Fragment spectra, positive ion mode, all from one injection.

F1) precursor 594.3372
- Vs, > 50 %: 184.073 [C5H15NO4P+]	104.107 [C5H14NO+]
- S, 20–50 %: 86.096 [C5H12N+]
- M, 5–20 %: 125.000 [C2H6O4P+]	60.081 [C3H10N+]
- W, ≤ 5 %: 185.077	140.068
Result: Best ion formula, uncertain: C28H53NO10P+. This scan alone may not settle the call. Estimated probability 0.71. tR 237 s.

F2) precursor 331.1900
- Vs, > 50 %: 331.189 [C20H27O4+ (precursor)]	137.046	313.179 [C20H25O3+ loss of H2O]
- M, 5–20 %: 151.111 [C10H15O+]	133.064 [C9H9O+]	71.086 [C5H11+]	95.085 [C7H11+]	143.086 [C11H11+]	109.064 [C7H9O+]	81.070 [C6H9+]
Result: Best ion formula, uncertain: C20H27O4+. Estimated probability 0.75. tR 240 s.

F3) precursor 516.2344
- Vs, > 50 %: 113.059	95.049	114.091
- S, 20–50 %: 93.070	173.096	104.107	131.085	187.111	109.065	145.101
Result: Tentative formulas, best first: C24H39NO9P+ 0.59; C29H35NNaO6+ 0.09. If C24H39NO9P+: fragments: 187.111 C13H15O+, 173.096 C12H13O+, 145.101 C11H13+, 131.085 C10H11+, 114.091 C6H12NO+, 113.059 C6H9O2+, 109.065 C7H9O+, 104.107 C5H14NO+, 95.049 C6H7O+, 93.070 C7H9+. tR 240 s.

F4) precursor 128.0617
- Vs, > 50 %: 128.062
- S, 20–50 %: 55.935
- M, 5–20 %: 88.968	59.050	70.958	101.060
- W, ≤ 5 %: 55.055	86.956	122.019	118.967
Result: Likely inorganic or metal-containing ion. Estimated probability 0.80. tR 241 s.

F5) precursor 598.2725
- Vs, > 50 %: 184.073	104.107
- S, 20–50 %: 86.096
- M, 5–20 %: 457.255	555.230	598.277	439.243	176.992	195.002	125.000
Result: Precursor loses C2H8NO4P to 457.255. By mass alone: 104.107 C5H14NO+, 86.096 C5H12N+. Often a marker: 104.107 (choline); isomers are possible. tR 241 s.

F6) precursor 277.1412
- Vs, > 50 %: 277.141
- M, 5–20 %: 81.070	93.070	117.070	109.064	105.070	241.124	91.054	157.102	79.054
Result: By mass alone: 117.070 C9H9+, 109.064 C7H9O+, 105.070 C8H9+, 93.070 C7H9+, 91.054 C7H7+, 81.070 C6H9+, 79.054 C6H7+. Often a marker: 91.054 (benzyl or tropylium); isomers are possible. tR 242 s.

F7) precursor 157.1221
- Vs, > 50 %: 69.070 [C5H9+ loss of C4H8O2]	83.049 [C5H7O+ loss of C4H10O]	129.070	55.055 [C4H7+]	93.070 [C7H9+ loss of C2H8O2]	139.111 [C9H15O+ loss of H2O]
- S, 20–50 %: 97.101 [C7H13+ loss of C2H4O2]	115.964	157.122 [C9H17O2+ (precursor)]	97.065 [C6H9O+ loss of C3H8O]
Result: C9H17O2+; most likely C9H16O2 as [M+H]+. No structure assigned. Estimated probability 0.72. tR 242 s.
Chance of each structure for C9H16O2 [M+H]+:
  Delta-nonalactone, CCCCC1CCCC(=O)O1: 0.10
  none of these: 0.90

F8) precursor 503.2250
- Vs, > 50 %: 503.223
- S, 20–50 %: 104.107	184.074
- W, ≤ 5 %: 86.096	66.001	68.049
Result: By mass alone: 104.107 C5H14NO+, 86.096 C5H12N+, 68.049 C4H6N+. Often a marker: 104.107 (choline); isomers are possible. tR 243 s.

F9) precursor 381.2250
- Vs, > 50 %: 381.225 [C21H33O6+ (precursor)]
- M, 5–20 %: 107.049 [C7H7O+]	104.107	67.055 [C5H7+]	117.069 [C9H9+]	71.086 [C5H11+]	79.054 [C6H7+]	81.070 [C6H9+]	149.060 [C9H9O2+]
- W, ≤ 5 %: 100.883
Result: Best ion formula, uncertain: C21H33O6+. This scan alone may not settle the call. Estimated probability 0.58. tR 243 s.

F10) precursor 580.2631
- Vs, > 50 %: 104.107
- S, 20–50 %: 86.096
- M, 5–20 %: 397.197	521.190	184.073	146.982	140.068
- W, ≤ 5 %: 120.080	70.065	522.201
Result: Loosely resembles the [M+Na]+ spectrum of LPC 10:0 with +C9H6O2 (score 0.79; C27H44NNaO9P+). Tentative formulas, best first: C27H44NNaO9P+ 0.46. Precursor loses C3H9N to 521.190. By mass alone: 104.107 C5H14NO+, 86.096 C5H12N+. Often a marker: 104.107 (choline); isomers are possible. tR 243 s.

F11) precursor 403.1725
- Vs, > 50 %: 403.168
- M, 5–20 %: 133.065	107.049	109.064	79.054	115.039	385.163	135.044	105.070	353.176
Result: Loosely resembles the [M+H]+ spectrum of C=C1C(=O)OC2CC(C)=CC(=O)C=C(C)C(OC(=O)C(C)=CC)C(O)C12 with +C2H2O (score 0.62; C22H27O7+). Tentative formulas, best first: C20H28NaO7+ 0.44. Precursor loses H2O to 385.163. By mass alone: 115.039 C5H7O3+, 109.064 C7H9O+, 107.049 C7H7O+, 105.070 C8H9+, 79.054 C6H7+. tR 245 s.

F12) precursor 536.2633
- Vs, > 50 %: 184.073 [C5H15NO4P+]	104.107 [C5H14NO+]
- S, 20–50 %: 86.096 [C5H12N+]
- M, 5–20 %: 62.060 [C2H8NO+]	155.010 [C3H8O5P+]
- W, ≤ 5 %: 359.221 [C22H31O4+]	131.085 [C10H11+]	185.076	111.044 [C6H7O2+]	85.028 [C4H5O2+]
Result: Best ion formula, uncertain: C24H43NO10P+. Estimated probability 0.59. tR 245 s.

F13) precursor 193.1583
- Vs, > 50 %: 193.158 [C13H21O+ (precursor)]	135.044	135.116 [C10H15+ loss of C3H6O]	133.101 [C10H13+ loss of C3H8O]	175.148 [C13H19+ loss of H2O]
- S, 20–50 %: 133.064	119.085 [C9H11+ loss of C4H10O]	105.069 [C8H9+ loss of C5H12O]	58.065	137.096 [C9H13O+ loss of C4H8]
Result: C13H21O+; most likely C13H20O as [M+H]+. No structure assigned. Estimated probability 0.76. tR 246 s.

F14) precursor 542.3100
- Vs, > 50 %: 184.073 [C5H15NO4P+]	104.107 [C5H14NO+]
- S, 20–50 %: 86.096 [C5H12N+]
- W, ≤ 5 %: 392.183	229.144 [C12H21O4+]	125.000	440.179	135.081	149.096	67.055
Result: Tentatively the lipid PC 16:0;O2 (C24H48NO10P, [M+H]+). Estimated probability 0.52. tR 247 s.

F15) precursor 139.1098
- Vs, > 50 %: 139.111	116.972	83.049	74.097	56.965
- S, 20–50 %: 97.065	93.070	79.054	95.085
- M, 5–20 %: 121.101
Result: By mass alone: 121.101 C9H13+, 97.065 C6H9O+, 95.085 C7H11+, 93.070 C7H9+, 83.049 C5H7O+, 79.054 C6H7+, 74.097 C4H12N+. tR 247 s.

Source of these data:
Source: Mus musculus
MS platform: Q Exactive
Preparation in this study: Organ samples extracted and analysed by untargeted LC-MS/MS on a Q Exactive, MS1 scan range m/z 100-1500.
Sex: female
Material: heart
Dataset: ABX 3D Mouse Plates 22-28
Tags: 3DMouse
MassIVE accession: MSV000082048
